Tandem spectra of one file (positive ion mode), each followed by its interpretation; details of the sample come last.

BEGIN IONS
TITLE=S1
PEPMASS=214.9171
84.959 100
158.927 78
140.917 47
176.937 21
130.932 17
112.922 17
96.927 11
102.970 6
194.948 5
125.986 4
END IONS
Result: Likely inorganic or metal-containing ion. Retention time: 13 s.

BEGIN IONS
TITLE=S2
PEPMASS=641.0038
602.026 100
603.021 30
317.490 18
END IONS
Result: Likely inorganic or metal-containing ion. This scan alone may not settle the call. Retention time: 6 s.

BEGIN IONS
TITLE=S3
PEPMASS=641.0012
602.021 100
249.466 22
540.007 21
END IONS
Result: Likely inorganic or metal-containing ion. This scan alone may not settle the call. Retention time: 4 s.

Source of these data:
Species: Homo sapiens
Acquired on: maXis
Preparation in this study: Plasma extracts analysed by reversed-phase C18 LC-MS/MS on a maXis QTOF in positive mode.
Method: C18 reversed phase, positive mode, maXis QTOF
Material: blood plasma
Dataset: ONR - Human-Plasma - QTOF
Tags: human, plasma
